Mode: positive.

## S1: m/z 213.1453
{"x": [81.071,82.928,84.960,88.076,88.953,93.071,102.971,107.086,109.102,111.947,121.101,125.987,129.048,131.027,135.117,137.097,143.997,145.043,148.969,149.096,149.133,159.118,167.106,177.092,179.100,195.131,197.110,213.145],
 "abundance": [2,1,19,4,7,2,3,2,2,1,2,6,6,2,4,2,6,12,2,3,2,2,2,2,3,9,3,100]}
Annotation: No annotation. Elutes at 5.6 min.

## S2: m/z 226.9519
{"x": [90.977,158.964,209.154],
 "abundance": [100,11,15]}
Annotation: Likely inorganic or metal-containing ion. Estimated probability 0.65. Elutes at 6.0 min.

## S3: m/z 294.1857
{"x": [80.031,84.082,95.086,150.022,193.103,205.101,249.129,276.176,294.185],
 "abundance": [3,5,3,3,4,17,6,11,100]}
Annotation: [M+H]+ of C20H23NO; best candidate, uncertain: E-10-Hydroxyamitriptyline, CN(C)CCC=C1c2ccccc2CC(O)c2ccccc21. Estimated probability 0.53. Elutes at 6.0 min.
Chance of each structure for C20H23NO [M+H]+: E-10-Hydroxyamitriptyline, CN(C)CCC=C1c2ccccc2CC(O)c2ccccc21, p=0.53; CN(C)CCCC1(O)C=c2ccccc2=Cc2ccccc21, p=0.10; none of these, p=0.37
Peak assignments: 84.082 = C5H10N+; 95.086 = C7H11+ loss of C13H13NO; 193.103 = C15H13+ loss of C5H11NO; 205.101 = C16H13+ loss of C4H11NO; 249.129 = C18H17O+ loss of C2H7N; 276.176 = C20H22N+ loss of H2O; 294.185 = C20H24NO+ precursor

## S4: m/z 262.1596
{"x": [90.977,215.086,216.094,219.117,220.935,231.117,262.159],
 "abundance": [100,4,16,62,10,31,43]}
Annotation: Composition C19H20N+; not identified further. Estimated probability 0.99. Elutes at 5.6 min.
Peak assignments: 216.094 = C17H12+•; 219.117 = C17H15+ loss of C2H5N; 231.117 = C18H15+ loss of CH5N; 262.159 = C19H20N+ precursor

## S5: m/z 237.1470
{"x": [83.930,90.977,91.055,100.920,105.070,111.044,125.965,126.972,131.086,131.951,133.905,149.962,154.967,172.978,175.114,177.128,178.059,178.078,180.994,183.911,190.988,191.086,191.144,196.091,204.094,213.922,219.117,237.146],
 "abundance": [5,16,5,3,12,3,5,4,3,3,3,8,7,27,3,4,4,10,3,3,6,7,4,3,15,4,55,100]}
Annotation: Composition C12H22NaO3+; not identified further. Another ion of the same compound would help confirm this. Some main peaks are unassigned, so the spectrum may be mixed. Elutes at 5.9 min.

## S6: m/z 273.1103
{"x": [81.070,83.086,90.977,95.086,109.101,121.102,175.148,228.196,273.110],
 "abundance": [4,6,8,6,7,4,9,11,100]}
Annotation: Composition C14H18NaO4+; not identified further. Another ion of the same compound would help confirm this. Elutes at 6.7 min.

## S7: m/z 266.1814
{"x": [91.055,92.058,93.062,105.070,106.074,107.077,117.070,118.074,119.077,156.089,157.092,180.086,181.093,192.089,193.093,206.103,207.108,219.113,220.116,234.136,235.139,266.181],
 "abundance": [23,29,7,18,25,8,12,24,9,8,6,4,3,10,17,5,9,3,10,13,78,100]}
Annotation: Losses from the precursor: CH5N to 235.139, C3H9N to 207.108. Elutes at 6.2 min.

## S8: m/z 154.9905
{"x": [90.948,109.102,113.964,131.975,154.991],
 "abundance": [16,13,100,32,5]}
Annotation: Probably not a sample metabolite as such: iron adduct ion, FeC4H7N2O+. Estimated probability 0.92. Elutes at 6.6 min.

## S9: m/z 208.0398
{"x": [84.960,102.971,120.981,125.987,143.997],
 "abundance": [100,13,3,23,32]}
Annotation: Probably not a sample metabolite as such: calcium adduct ion, CaC7H10N3O2+. Estimated probability 0.80. Elutes at 6.1 min.

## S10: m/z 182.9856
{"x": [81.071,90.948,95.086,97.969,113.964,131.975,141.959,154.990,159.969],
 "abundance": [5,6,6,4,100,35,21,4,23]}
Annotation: Likely inorganic or metal-containing ion. Estimated probability 0.80. Elutes at 6.1 min.

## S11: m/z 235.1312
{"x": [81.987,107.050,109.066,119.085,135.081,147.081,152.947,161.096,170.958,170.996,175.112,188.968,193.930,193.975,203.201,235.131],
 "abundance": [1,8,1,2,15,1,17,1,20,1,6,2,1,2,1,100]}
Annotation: Composition C12H20NaO3+; not identified further. Another ion of the same compound would help confirm this. Elutes at 5.8 min.

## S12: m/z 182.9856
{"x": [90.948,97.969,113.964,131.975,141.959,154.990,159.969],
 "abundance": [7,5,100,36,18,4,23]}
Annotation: Likely inorganic or metal-containing ion. Estimated probability 0.80. Elutes at 6.6 min.

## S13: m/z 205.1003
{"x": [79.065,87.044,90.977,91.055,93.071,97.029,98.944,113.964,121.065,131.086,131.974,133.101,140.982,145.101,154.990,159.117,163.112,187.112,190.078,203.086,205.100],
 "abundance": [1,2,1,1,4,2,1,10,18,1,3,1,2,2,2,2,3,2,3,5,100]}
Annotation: By mass alone: 131.086 C10H11+, 91.055 C7H7+, 87.044 C4H7O2+. Elutes at 6.3 min.

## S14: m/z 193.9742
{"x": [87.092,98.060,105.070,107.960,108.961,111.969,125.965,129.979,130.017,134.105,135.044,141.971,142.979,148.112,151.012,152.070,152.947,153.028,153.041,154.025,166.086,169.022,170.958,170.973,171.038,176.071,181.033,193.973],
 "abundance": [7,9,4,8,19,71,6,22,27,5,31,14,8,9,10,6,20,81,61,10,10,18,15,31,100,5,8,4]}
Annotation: No annotation. Elutes at 6.1 min.

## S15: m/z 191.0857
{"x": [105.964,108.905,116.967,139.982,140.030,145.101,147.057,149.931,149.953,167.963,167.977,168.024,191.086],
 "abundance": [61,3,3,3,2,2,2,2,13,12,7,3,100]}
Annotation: Composition C15H11+; not identified further. Possibly formed in the source. Elutes at 6.2 min.

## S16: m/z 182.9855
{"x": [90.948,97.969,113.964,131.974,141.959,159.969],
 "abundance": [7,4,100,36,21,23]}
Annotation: Likely inorganic or metal-containing ion. Estimated probability 0.80. Elutes at 5.6 min.

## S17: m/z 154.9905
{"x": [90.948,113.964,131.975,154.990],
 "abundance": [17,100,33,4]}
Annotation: Probably not a sample metabolite as such: iron adduct ion, FeC4H7N2O+. Estimated probability 0.92. Elutes at 6.1 min.

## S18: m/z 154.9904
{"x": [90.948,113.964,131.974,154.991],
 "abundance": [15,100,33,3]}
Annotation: Likely inorganic or metal-containing ion. Estimated probability 0.80. Elutes at 5.6 min.

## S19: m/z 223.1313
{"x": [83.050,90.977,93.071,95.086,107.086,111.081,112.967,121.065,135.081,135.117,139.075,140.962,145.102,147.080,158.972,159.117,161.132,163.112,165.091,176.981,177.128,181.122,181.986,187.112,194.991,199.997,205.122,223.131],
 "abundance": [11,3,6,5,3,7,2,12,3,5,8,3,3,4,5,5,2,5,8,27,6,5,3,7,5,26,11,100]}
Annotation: Composition C11H20NaO3+; not identified further. Another ion of the same compound would help confirm this. Elutes at 6.1 min.

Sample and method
Species: Mus musculus
MS platform: Q Exactive
Preparation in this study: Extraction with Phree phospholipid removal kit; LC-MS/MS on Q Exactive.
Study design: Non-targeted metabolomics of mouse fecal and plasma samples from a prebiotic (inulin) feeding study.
Material: plasma
Extract: Phree phospholipid removal kit
Treatment: inulin prebiotic
Dataset: Plasma and Fecal Samples
Keywords: metabolomics, plasma
Repository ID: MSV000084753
